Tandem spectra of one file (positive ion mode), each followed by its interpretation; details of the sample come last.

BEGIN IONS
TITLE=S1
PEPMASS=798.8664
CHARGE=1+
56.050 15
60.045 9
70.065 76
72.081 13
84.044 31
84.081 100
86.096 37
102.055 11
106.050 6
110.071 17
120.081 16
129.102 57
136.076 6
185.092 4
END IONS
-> Low-mass fragments fit 136.076 C8H10NO+, 129.102 C6H13N2O+, 120.081 C8H10N+, 110.071 C5H8N3+, 106.050 C3H8NO3+, 102.055 C4H8NO2+, 86.096 C5H12N+, 84.081 C5H10N+, 84.044 C4H6NO+, 72.081 C4H10N+, 70.065 C4H8N+, 60.045 C2H6NO+, 56.050 C3H6N+. No formula scored well. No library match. Elutes at 6.1 min.

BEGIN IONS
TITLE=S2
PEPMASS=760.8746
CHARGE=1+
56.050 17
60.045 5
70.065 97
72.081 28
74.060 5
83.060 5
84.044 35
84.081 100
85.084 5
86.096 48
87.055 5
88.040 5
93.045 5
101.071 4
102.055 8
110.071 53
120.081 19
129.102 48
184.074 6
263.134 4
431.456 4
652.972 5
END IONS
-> Low-mass fragments fit 129.102 C6H13N2O+, 120.081 C8H10N+, 110.071 C5H8N3+, 102.055 C4H8NO2+, 93.045 C5H5N2+, 88.040 C3H6NO2+, 86.096 C5H12N+, 84.081 C5H10N+, 84.044 C4H6NO+, 83.060 C4H7N2+, 72.081 C4H10N+, 70.065 C4H8N+, 56.050 C3H6N+. No formula scored well. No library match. Elutes at 6.2 min.

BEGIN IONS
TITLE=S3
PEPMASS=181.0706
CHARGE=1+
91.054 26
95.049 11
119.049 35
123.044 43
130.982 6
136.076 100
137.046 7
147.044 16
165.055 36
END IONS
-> Tentative composition C6H13O6+. This ion alone may not settle the call. Some main peaks are unassigned, so the spectrum may be mixed. Elutes at 1.2 min.

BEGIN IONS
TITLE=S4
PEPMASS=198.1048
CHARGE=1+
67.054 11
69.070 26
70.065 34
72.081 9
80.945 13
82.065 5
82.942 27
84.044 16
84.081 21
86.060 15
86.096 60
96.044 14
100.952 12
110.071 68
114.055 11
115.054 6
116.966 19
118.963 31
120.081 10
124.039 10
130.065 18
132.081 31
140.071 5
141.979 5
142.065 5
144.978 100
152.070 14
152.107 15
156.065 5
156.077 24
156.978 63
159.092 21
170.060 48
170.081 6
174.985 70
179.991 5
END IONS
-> Low-mass fragments fit 142.065 C10H8N+, 130.065 C9H8N+, 120.081 C8H10N+, 110.071 C5H8N3+, 86.096 C5H12N+, 84.081 C5H10N+, 82.065 C5H8N+, 72.081 C4H10N+, 70.065 C4H8N+, 69.070 C5H9+, 67.054 C5H7+. No formula scored well. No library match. Elutes at 2.3 min.

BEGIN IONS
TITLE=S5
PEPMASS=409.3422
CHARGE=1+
55.055 4 C4H7+
67.054 10 C5H7+
69.070 5 C5H9+
81.070 11 C6H9+
84.081 100 C5H10N+
93.070 5 C7H9+
95.086 7 C7H11+
113.000 20
129.102 27 C6H13N2O+
130.086 24 C6H12NO2+
147.113 10 C6H15N2O2+
169.026 15
409.345 58 C24H45N2O3+ precursor
END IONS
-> Likely formula C24H44N2O3 ([M+H]+, ion C24H45N2O3+). Class: Carboxylic acids and derivatives. Elutes at 2.9 min.

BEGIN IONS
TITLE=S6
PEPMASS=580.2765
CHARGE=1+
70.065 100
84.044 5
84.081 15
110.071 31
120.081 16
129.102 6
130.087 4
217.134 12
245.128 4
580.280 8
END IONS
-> Low-mass fragments fit 129.102 C6H13N2O+, 120.081 C8H10N+, 110.071 C5H8N3+, 84.081 C5H10N+, 70.065 C4H8N+. Ranked ion formulas (unconfirmed): C30H38N5O7+, score 0.12. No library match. Elutes at 0.7 min.

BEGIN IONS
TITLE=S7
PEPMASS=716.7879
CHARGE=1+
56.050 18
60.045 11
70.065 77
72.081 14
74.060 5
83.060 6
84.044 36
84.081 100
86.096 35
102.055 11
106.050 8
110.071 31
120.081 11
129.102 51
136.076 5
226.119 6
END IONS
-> Low-mass fragments fit 136.076 C8H10NO+, 129.102 C6H13N2O+, 120.081 C8H10N+, 110.071 C5H8N3+, 106.050 C3H8NO3+, 102.055 C4H8NO2+, 86.096 C5H12N+, 84.081 C5H10N+, 84.044 C4H6NO+, 83.060 C4H7N2+, 74.060 C3H8NO+, 72.081 C4H10N+, 70.065 C4H8N+, 60.045 C2H6NO+, 56.050 C3H6N+. No formula scored well. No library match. Elutes at 6.2 min.

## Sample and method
Sample origin: Mus musculus
MS platform: Q Exactive
Preparation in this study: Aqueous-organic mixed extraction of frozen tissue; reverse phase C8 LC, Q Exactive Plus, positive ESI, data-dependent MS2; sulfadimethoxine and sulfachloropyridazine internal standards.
Setting: 7.5 cm from anus
Treatment: uninfected control
Material: large intestine tissue
Health: healthy
Method: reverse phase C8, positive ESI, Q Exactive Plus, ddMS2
Time: 12 days post infection
Data set: Mice GIMap Large-Intestine Positive
